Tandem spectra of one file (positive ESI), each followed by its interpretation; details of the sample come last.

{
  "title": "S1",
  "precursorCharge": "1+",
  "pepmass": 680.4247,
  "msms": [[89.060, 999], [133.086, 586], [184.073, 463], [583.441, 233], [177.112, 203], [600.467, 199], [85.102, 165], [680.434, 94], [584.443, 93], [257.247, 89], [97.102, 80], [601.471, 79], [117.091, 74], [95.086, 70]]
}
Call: Neutral losses: SO3 to 600.467. Fragments with one fitting formula: 117.091 C6H13O2+, 97.102 C7H13+, 95.086 C7H11+, 89.060 C4H9O2+, 85.102 C6H13+. Commonly read as 89.060 (polyethylene glycol unit), though other structures fit. Candidate ion formulas, none certain: C37H63NO8P+ 0.19. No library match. Retention time: 5.5 min.

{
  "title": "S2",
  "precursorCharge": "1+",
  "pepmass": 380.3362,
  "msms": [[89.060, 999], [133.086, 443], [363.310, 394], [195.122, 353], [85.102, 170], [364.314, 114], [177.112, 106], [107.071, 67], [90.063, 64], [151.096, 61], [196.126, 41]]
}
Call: [M+NH4]+ of C20H42O5; probably 3,6,9,12-Tetraoxatetracosan-1-ol, CCCCCCCCCCCCOCCOCCOCCOCCO or a near isomer. Likely class: Organooxygen compounds. Retention time: 5.6 min.
Structure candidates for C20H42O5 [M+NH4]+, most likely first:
- 3,6,9,12-Tetraoxatetracosan-1-ol, CCCCCCCCCCCCOCCOCCOCCOCCO: 0.81
- 2-[2-[2-[2-(3-methylundecoxy)ethoxy]ethoxy]ethoxy]ethanol, CCCCCCCCC(C)CCOCCOCCOCCOCCO: 0.06
- something else: 0.13
Fragment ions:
- 85.102 C6H13+
- 107.071 C4H11O3+
- 151.096 C6H15O4+
- 195.122 C8H19O5+
- 363.310 C20H43O5+ (NH3 lost)

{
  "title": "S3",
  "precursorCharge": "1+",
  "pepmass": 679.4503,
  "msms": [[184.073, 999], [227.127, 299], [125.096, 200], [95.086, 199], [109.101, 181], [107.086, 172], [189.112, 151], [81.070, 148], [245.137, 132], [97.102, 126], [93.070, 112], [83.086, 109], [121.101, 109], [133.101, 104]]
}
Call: Fragments with one fitting formula: 133.101 C10H13+, 109.101 C8H13+, 107.086 C8H11+, 97.102 C7H13+, 95.086 C7H11+, 93.070 C7H9+, 83.086 C6H11+, 81.070 C6H9+. Formula: undetermined. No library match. Retention time: 5.6 min.

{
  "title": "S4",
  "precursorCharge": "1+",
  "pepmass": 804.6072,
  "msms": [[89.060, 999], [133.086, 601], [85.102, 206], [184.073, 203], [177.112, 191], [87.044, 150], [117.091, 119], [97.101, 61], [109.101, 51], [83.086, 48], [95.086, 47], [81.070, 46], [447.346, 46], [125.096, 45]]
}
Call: Tentative composition C40H86NO14+. A better scan would help confirm this. Retention time: 5.7 min.
Structure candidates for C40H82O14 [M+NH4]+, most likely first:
- CCCCCCCCCCCCCCOCCOCCOCCOCCOCCOCCOCCOCCOCCOCCOCCOCCOCCO: 0.24
- something else: 0.76
Fragment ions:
- 81.070 C6H9+
- 83.086 C6H11+
- 85.102 C6H13+
- 87.044 C4H7O2+
- 89.060 C4H9O2+
- 95.086 C7H11+
- 97.101 C7H13+
- 109.101 C8H13+
- 117.091 C6H13O2+
- 133.086 C6H13O3+
- 177.112 C8H17O4+
- 184.073 C9H12O4+•

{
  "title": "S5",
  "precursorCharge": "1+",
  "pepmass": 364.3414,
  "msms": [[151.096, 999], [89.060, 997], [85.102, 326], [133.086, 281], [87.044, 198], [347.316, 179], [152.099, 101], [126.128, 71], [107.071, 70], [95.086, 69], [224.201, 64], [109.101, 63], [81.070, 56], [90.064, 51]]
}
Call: Tentatively 2-[2-(2-tetradecoxyethoxy)ethoxy]ethanol, CCCCCCCCCCCCCCOCCOCCOCCO or a related isomer (C20H42O4, [M+NH4]+). Likely class: Organooxygen compounds. Retention time: 5.7 min.
Structure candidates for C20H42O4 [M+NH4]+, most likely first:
- 2-[2-(2-tetradecoxyethoxy)ethoxy]ethanol, CCCCCCCCCCCCCCOCCOCCOCCO: 0.58
- something else: 0.42
Fragment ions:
- 81.070 C6H9+
- 85.102 C6H13+
- 87.044 C4H7O2+
- 95.086 C7H11+
- 107.071 C4H11O3+
- 109.101 C8H13+
- 151.096 C6H15O4+
- 347.316 C20H43O4+ (NH3 lost)

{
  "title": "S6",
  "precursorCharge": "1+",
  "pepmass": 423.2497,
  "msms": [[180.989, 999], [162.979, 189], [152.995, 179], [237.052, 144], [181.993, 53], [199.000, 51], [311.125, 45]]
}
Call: Likely dibutyl 2-dibutoxyphosphorylbutanedioate, CCCCOC(=O)CC(C(=O)OCCCC)P(=O)(OCCCC)OCCCC (C20H39O7P, [M+H]+). Retention time: 5.5 min.
Structure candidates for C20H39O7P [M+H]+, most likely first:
- dibutyl 2-dibutoxyphosphorylbutanedioate, CCCCOC(=O)CC(C(=O)OCCCC)P(=O)(OCCCC)OCCCC: 0.75
- something else: 0.25
Fragment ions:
- 152.995 C3H6O5P+
- 162.979 C4H4O5P+
- 180.989 C4H6O6P+
- 199.000 C4H8O7P+
- 237.052 C8H14O6P+
- 311.125 C12H24O7P+

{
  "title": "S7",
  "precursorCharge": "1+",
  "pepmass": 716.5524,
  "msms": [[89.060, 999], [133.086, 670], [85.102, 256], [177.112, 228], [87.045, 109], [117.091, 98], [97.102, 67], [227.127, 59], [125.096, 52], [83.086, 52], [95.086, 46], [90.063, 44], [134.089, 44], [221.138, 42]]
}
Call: Tentatively CCCCCCCCCCCCCCOCCOCCOCCOCCOCCOCCOCCOCCOCCOCCOCCO or a related isomer (C36H74O12, [M+NH4]+). Likely class: Organooxygen compounds. Retention time: 5.6 min.
Structure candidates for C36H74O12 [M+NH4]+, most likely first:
- CCCCCCCCCCCCCCOCCOCCOCCOCCOCCOCCOCCOCCOCCOCCOCCO: 0.50
- something else: 0.50
Fragment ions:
- 83.086 C6H11+
- 85.102 C6H13+
- 87.045 C4H7O2+
- 89.060 C4H9O2+
- 95.086 C7H11+
- 97.102 C7H13+
- 117.091 C6H13O2+
- 133.086 C6H13O3+
- 177.112 C8H17O4+
- 221.138 C10H21O5+
- 227.127 C12H19O4+

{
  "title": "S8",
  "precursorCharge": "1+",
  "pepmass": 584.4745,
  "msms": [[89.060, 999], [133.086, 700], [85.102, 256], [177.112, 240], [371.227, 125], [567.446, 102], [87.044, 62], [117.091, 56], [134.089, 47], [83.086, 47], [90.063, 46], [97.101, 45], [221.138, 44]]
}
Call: Tentatively CCCCCCCCCCCCCCOCCOCCOCCOCCOCCOCCOCCOCCO or a related isomer (C30H62O9, [M+NH4]+). Likely class: Organooxygen compounds. Retention time: 5.7 min.
Structure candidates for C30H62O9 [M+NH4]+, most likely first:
- CCCCCCCCCCCCCCOCCOCCOCCOCCOCCOCCOCCOCCO: 0.64
- something else: 0.36
Fragment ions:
- 83.086 C6H11+
- 85.102 C6H13+
- 87.044 C4H7O2+
- 89.060 C4H9O2+
- 97.101 C7H13+
- 117.091 C6H13O2+
- 133.086 C6H13O3+
- 177.112 C8H17O4+
- 221.138 C10H21O5+
- 371.227 C16H35O9+
- 567.446 C30H63O9+ (NH3 lost)

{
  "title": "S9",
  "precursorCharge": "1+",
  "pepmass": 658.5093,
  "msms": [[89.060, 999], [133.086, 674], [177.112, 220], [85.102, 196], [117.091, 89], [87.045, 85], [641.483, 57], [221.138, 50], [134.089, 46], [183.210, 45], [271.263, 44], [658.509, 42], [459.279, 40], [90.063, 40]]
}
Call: Tentatively C13-Alcohol-10-ethoxylate, CCCCCCCCCCCCCOCCOCCOCCOCCOCCOCCOCCOCCOCCOCCO or a related isomer (C33H68O11, [M+NH4]+). Likely class: Organooxygen compounds. Retention time: 5.6 min.
Structure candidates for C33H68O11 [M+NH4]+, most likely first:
- C13-Alcohol-10-ethoxylate, CCCCCCCCCCCCCOCCOCCOCCOCCOCCOCCOCCOCCOCCOCCO: 0.41
- CC(C)CCCCCCCCCCOCCOCCOCCOCCOCCOCCOCCOCCOCCOCCO: 0.05
- something else: 0.54
Fragment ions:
- 85.102 C6H13+
- 87.045 C4H7O2+
- 89.060 C4H9O2+
- 117.091 C6H13O2+
- 133.086 C6H13O3+
- 177.112 C8H17O4+
- 183.210 C13H27+
- 221.138 C10H21O5+
- 271.263 C17H35O2+
- 459.279 C20H43O11+
- 641.483 C33H69O11+ (NH3 lost)
- 658.509 C33H72NO11+ precursor

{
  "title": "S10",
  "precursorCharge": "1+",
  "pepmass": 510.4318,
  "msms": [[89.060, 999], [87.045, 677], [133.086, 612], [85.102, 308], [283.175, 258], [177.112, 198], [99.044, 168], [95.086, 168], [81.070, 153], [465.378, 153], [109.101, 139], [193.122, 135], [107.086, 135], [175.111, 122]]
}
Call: Fragments with one fitting formula: 109.101 C8H13+, 107.086 C8H11+, 99.044 C5H7O2+, 95.086 C7H11+, 89.060 C4H9O2+, 87.045 C4H7O2+, 85.102 C6H13+, 81.070 C6H9+. Commonly read as 89.060 (polyethylene glycol unit), though other structures fit. Formula: undetermined. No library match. Retention time: 5.7 min.

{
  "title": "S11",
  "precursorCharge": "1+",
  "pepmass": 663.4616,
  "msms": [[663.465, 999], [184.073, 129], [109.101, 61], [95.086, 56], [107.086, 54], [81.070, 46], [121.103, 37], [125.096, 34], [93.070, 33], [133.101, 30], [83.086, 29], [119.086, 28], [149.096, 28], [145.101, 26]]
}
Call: Fragments with one fitting formula: 145.101 C11H13+, 133.101 C10H13+, 119.086 C9H11+, 109.101 C8H13+, 107.086 C8H11+, 95.086 C7H11+, 93.070 C7H9+, 83.086 C6H11+, 81.070 C6H9+. Formula: undetermined. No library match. Retention time: 5.7 min.

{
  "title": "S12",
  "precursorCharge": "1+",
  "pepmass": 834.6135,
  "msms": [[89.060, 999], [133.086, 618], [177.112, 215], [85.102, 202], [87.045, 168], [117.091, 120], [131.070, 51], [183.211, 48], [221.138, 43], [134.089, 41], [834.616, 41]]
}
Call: Tentatively CCCCCCCCCCCCCOCCOCCOCCOCCOCCOCCOCCOCCOCCOCCOCCOCCOCCOCCO or a related isomer (C41H84O15, [M+NH4]+). Likely class: Organooxygen compounds. Retention time: 5.5 min.
Structure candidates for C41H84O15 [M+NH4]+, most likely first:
- CCCCCCCCCCCCCOCCOCCOCCOCCOCCOCCOCCOCCOCCOCCOCCOCCOCCOCCO: 0.37
- CC(C)CCCCCCCCCCOCCOCCOCCOCCOCCOCCOCCOCCOCCOCCOCCOCCOCCOCCO: 0.05
- something else: 0.58
Fragment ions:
- 85.102 C6H13+
- 87.045 C4H7O2+
- 89.060 C4H9O2+
- 117.091 C6H13O2+
- 131.070 C6H11O3+
- 133.086 C6H13O3+
- 177.112 C8H17O4+
- 183.211 C13H27+
- 221.138 C10H21O5+
- 834.616 C41H88NO15+ precursor

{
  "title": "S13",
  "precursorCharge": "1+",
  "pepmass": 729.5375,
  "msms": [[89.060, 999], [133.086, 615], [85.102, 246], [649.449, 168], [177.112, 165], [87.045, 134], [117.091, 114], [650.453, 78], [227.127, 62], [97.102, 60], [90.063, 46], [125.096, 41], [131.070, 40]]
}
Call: Ion C37H77O13+, likely [M+H]+ of C37H76O13; structure open. A better scan would help confirm this. Retention time: 5.5 min.
Structure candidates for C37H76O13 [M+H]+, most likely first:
- CCCCCCCCCCCCCOCCOCCOCCOCCOCCOCCOCCOCCOCCOCCOCCOCCO: 0.26
- CC(C)CCCCCCCCCCOCCOCCOCCOCCOCCOCCOCCOCCOCCOCCOCCOCCO: 0.04
- CCCCCCC(CCCCC)COCCOCCOCCOCCOCCOCCOCCOCCOCCOCCOCCOCCO: 0.04
- CCCCCCCC(CCCCC)OCCOCCOCCOCCOCCOCCOCCOCCOCCOCCOCCOCCO: 0.03
- something else: 0.63
Fragment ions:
- 85.102 C6H13+
- 87.045 C4H7O2+
- 89.060 C4H9O2+
- 97.102 C7H13+
- 117.091 C6H13O2+
- 131.070 C6H11O3+
- 133.086 C6H13O3+
- 177.112 C8H17O4+
- 227.127 C12H19O4+
- 649.449 C34H65O11+ (C3H12O2 lost)

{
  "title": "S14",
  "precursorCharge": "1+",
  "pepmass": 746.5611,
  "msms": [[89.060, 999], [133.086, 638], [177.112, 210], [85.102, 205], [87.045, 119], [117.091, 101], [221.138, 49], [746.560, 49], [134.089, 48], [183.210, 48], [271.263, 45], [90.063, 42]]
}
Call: Tentatively CCCCCCCCCCCCCOCCOCCOCCOCCOCCOCCOCCOCCOCCOCCOCCOCCO or a related isomer (C37H76O13, [M+NH4]+). Retention time: 5.5 min.
Structure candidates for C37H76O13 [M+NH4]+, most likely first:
- CCCCCCCCCCCCCOCCOCCOCCOCCOCCOCCOCCOCCOCCOCCOCCOCCO: 0.37
- CC(C)CCCCCCCCCCOCCOCCOCCOCCOCCOCCOCCOCCOCCOCCOCCOCCO: 0.04
- something else: 0.59
Fragment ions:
- 85.102 C6H13+
- 87.045 C4H7O2+
- 89.060 C4H9O2+
- 117.091 C6H13O2+
- 133.086 C6H13O3+
- 177.112 C8H17O4+
- 183.210 C13H27+
- 221.138 C10H21O5+
- 271.263 C17H35O2+
- 746.560 C37H80NO13+ precursor

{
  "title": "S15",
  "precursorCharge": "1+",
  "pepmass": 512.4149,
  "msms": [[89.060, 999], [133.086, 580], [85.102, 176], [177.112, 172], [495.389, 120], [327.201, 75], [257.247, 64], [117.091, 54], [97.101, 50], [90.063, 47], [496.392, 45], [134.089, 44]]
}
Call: Tentatively Dodecylheptaglycol, CCCCCCCCCCCCOCCOCCOCCOCCOCCOCCOCCO or a related isomer (C26H54O8, [M+NH4]+). Likely class: Organooxygen compounds. Retention time: 5.5 min.
Structure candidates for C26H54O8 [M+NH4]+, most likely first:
- Dodecylheptaglycol, CCCCCCCCCCCCOCCOCCOCCOCCOCCOCCOCCO: 0.70
- something else: 0.30
Fragment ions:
- 85.102 C6H13+
- 89.060 C4H9O2+
- 97.101 C7H13+
- 117.091 C6H13O2+
- 133.086 C6H13O3+
- 177.112 C8H17O4+
- 257.247 C16H33O2+
- 327.201 C14H31O8+
- 495.389 C26H55O8+ (NH3 lost)

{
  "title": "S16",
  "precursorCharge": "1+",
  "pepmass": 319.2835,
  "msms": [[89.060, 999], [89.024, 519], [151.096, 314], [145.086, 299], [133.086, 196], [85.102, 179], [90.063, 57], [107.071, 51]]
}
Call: Tentatively Triethylene Glycol Monododecyl Ether, CCCCCCCCCCCCOCCOCCOCCO or a related isomer (C18H38O4, [M+H]+). Likely class: Organooxygen compounds. Retention time: 5.6 min.
Structure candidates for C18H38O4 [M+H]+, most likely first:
- Triethylene Glycol Monododecyl Ether, CCCCCCCCCCCCOCCOCCOCCO: 0.58
- 2-[2-[2-(3-methylundecoxy)ethoxy]ethoxy]ethanol, CCCCCCCCC(C)CCOCCOCCOCCO: 0.03
- something else: 0.39
Fragment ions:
- 85.102 C6H13+
- 89.024 C3H5O3+
- 107.071 C4H11O3+
- 145.086 C7H13O3+
- 151.096 C6H15O4+

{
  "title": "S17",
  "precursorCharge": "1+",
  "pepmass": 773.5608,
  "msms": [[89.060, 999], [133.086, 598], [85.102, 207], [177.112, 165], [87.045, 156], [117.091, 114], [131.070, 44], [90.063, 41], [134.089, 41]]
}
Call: Tentative composition C39H81O14+. This ion alone may not settle the call. Retention time: 5.5 min.
Fragment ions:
- 85.102 C6H13+
- 87.045 C4H7O2+
- 89.060 C4H9O2+
- 117.091 C6H13O2+
- 131.070 C6H11O3+
- 133.086 C6H13O3+
- 177.112 C8H17O4+

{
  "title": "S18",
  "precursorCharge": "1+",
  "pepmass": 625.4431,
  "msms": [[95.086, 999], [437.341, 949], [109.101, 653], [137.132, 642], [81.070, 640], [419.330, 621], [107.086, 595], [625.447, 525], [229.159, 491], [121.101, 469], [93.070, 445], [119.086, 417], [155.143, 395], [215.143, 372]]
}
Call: Candidate ion formulas, none certain: C39H61O6+ 0.55; C37H62NaO6+ 0.39. Top candidate: [M+H]+ of C39H60O6. If C39H61O6+: peaks explained: 437.341 C30H45O2+, 419.330 C30H43O+, 229.159 C16H21O+, 215.143 C15H19O+, 155.143 C10H19O+, 137.132 C10H17+, 119.086 C9H11+, 109.101 C8H13+, 107.086 C8H11+, 95.086 C7H11+, 93.070 C7H9+, 81.070 C6H9+. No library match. Retention time: 5.7 min.

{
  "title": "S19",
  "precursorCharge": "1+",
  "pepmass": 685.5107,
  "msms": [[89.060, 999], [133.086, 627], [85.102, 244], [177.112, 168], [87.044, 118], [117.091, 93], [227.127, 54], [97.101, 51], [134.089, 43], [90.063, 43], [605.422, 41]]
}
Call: Ion C35H73O12+, likely [M+H]+ of C35H72O12; structure open. Likely class: Organooxygen compounds. A better scan would help confirm this. Retention time: 5.5 min.
Structure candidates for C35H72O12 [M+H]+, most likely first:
- CCCCCCCCCCCCCOCCOCCOCCOCCOCCOCCOCCOCCOCCOCCOCCO: 0.30
- CC(C)CCCCCCCCCCOCCOCCOCCOCCOCCOCCOCCOCCOCCOCCOCCO: 0.07
- something else: 0.63
Fragment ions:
- 85.102 C6H13+
- 87.044 C4H7O2+
- 89.060 C4H9O2+
- 97.101 C7H13+
- 117.091 C6H13O2+
- 133.086 C6H13O3+
- 177.112 C8H17O4+
- 227.127 C12H19O4+
- 605.422 C32H61O10+ (C3H12O2 lost)

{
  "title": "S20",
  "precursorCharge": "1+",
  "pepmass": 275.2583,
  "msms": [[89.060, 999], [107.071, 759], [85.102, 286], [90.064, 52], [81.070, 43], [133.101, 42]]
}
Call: [M+H]+ of C16H34O3; probably 2-(2-dodecoxyethoxy)ethanol, CCCCCCCCCCCCOCCOCCO or a near isomer. Likely class: Organooxygen compounds. Retention time: 5.6 min.
Structure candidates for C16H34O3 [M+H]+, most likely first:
- 2-(2-dodecoxyethoxy)ethanol, CCCCCCCCCCCCOCCOCCO: 0.73
- something else: 0.27
Fragment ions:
- 81.070 C6H9+
- 85.102 C6H13+
- 107.071 C4H11O3+

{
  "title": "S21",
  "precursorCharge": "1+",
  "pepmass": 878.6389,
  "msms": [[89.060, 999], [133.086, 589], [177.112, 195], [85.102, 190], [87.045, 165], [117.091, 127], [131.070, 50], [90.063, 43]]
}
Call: Ion C43H92NO16+, likely [M+NH4]+ of C43H88O16; structure open. Retention time: 5.5 min.
Structure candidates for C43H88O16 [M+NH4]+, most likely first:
- CCCCCCCCCCCCCOCCOCCOCCOCCOCCOCCOCCOCCOCCOCCOCCOCCOCCOCCOCCO: 0.36
- CC(C)CCCCCCCCCCOCCOCCOCCOCCOCCOCCOCCOCCOCCOCCOCCOCCOCCOCCOCCO: 0.07
- something else: 0.57
Fragment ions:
- 85.102 C6H13+
- 87.045 C4H7O2+
- 89.060 C4H9O2+
- 117.091 C6H13O2+
- 131.070 C6H11O3+
- 133.086 C6H13O3+
- 177.112 C8H17O4+

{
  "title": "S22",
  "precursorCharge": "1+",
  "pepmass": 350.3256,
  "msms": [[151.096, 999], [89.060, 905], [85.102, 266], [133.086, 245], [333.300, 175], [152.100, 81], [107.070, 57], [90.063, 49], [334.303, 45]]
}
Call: Tentatively 2-[2-(2-tridecoxyethoxy)ethoxy]ethanol, CCCCCCCCCCCCCOCCOCCOCCO or a related isomer (C19H40O4, [M+NH4]+). Likely class: Organooxygen compounds. Retention time: 5.6 min.
Structure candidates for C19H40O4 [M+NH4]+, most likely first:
- 2-[2-(2-tridecoxyethoxy)ethoxy]ethanol, CCCCCCCCCCCCCOCCOCCOCCO: 0.56
- 2-[2-[2-(11-methyldodecoxy)ethoxy]ethoxy]ethanol, CC(C)CCCCCCCCCCOCCOCCOCCO: 0.07
- something else: 0.37
Fragment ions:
- 85.102 C6H13+
- 107.070 C4H11O3+
- 151.096 C6H15O4+
- 333.300 C19H41O4+ (NH3 lost)

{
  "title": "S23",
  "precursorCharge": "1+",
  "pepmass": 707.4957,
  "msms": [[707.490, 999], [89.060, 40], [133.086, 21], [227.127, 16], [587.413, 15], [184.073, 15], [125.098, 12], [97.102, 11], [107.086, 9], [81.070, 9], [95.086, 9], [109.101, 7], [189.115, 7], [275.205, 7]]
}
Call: Fragments with one fitting formula: 133.086 C6H13O3+, 109.101 C8H13+, 107.086 C8H11+, 97.102 C7H13+, 95.086 C7H11+, 89.060 C4H9O2+, 81.070 C6H9+. Commonly read as 133.086 (polyethylene glycol unit), 89.060 (polyethylene glycol unit), though other structures fit. Candidate ion formulas, none certain: C36H72N2O9P+ 0.23. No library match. Retention time: 5.5 min.

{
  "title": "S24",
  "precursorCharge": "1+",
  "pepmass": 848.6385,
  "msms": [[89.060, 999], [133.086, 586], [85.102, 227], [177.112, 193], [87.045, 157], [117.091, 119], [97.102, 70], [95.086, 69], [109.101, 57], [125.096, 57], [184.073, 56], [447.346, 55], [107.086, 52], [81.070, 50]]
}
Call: Fragments with one fitting formula: 117.091 C6H13O2+, 109.101 C8H13+, 107.086 C8H11+, 97.102 C7H13+, 95.086 C7H11+, 89.060 C4H9O2+, 87.045 C4H7O2+, 85.102 C6H13+, 81.070 C6H9+. Commonly read as 89.060 (polyethylene glycol unit), though other structures fit. Formula: undetermined. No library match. Retention time: 5.6 min.

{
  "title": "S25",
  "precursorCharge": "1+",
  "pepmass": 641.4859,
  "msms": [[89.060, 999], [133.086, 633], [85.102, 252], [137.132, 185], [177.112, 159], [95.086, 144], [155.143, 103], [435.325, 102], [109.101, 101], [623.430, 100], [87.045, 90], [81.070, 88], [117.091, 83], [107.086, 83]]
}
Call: Ion C33H69O11+, likely [M+H]+ of C33H68O11; structure open. Likely class: Organooxygen compounds. A better scan would help confirm this. Retention time: 5.5 min.
Structure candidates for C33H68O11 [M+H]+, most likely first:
- C13-Alcohol-10-ethoxylate, CCCCCCCCCCCCCOCCOCCOCCOCCOCCOCCOCCOCCOCCOCCO: 0.24
- something else: 0.76
Fragment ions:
- 81.070 C6H9+
- 85.102 C6H13+
- 87.045 C4H7O2+
- 89.060 C4H9O2+
- 95.086 C7H11+
- 107.086 C8H11+
- 109.101 C8H13+
- 117.091 C6H13O2+
- 133.086 C6H13O3+
- 137.132 C10H17+
- 155.143 C10H19O+
- 177.112 C8H17O4+

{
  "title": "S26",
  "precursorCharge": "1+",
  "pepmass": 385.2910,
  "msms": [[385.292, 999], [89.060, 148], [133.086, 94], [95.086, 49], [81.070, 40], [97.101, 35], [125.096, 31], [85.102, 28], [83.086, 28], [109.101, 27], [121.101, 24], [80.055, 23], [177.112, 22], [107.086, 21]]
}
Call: Tentative composition C20H42NaO5+. Retention time: 5.6 min.
Fragment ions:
- 81.070 C6H9+
- 83.086 C6H11+
- 85.102 C6H13+
- 95.086 C7H11+
- 97.101 C7H13+
- 107.086 C8H11+
- 109.101 C8H13+
- 385.292 C20H42NaO5+ precursor

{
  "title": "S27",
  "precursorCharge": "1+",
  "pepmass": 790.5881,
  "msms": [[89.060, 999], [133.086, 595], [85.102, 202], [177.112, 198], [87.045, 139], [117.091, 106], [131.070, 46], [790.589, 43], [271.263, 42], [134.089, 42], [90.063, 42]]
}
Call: Ion C39H84NO14+, likely [M+NH4]+ of C39H80O14; structure open. Retention time: 5.6 min.
Structure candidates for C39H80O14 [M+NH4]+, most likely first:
- CCCCCCCCCCCCCOCCOCCOCCOCCOCCOCCOCCOCCOCCOCCOCCOCCOCCO: 0.45
- CC(C)CCCCCCCCCCOCCOCCOCCOCCOCCOCCOCCOCCOCCOCCOCCOCCOCCO: 0.05
- something else: 0.50
Fragment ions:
- 85.102 C6H13+
- 87.045 C4H7O2+
- 89.060 C4H9O2+
- 117.091 C6H13O2+
- 131.070 C6H11O3+
- 133.086 C6H13O3+
- 177.112 C8H17O4+
- 271.263 C17H35O2+
- 790.589 C39H84NO14+ precursor

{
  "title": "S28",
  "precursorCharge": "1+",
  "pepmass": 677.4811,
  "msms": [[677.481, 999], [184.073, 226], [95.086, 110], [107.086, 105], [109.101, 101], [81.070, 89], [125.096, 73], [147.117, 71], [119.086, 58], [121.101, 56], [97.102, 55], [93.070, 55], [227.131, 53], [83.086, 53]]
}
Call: Fragments with one fitting formula: 147.117 C11H15+, 119.086 C9H11+, 109.101 C8H13+, 107.086 C8H11+, 97.102 C7H13+, 95.086 C7H11+, 93.070 C7H9+, 83.086 C6H11+, 81.070 C6H9+. Formula: undetermined. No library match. Retention time: 5.6 min.

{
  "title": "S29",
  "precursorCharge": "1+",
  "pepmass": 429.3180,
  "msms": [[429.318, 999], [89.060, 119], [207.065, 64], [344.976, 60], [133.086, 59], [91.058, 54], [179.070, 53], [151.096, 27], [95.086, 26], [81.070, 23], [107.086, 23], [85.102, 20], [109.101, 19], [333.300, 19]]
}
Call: Tentative composition C24H45O6+. A better scan would help confirm this. Retention time: 5.6 min.
Fragment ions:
- 81.070 C6H9+
- 85.102 C6H13+
- 95.086 C7H11+
- 107.086 C8H11+
- 109.101 C8H13+
- 151.096 C6H15O4+
- 179.070 C10H11O3+
- 333.300 C19H41O4+ (C5H4O2 lost)
- 429.318 C24H45O6+ precursor

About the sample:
Listed for the study as a whole: Homo sapiens, environmental samples
Instrument: Orbitrap (Q-Exactive)
Study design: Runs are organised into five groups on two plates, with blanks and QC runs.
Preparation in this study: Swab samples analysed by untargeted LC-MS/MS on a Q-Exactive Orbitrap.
Run details: material: swab
MassIVE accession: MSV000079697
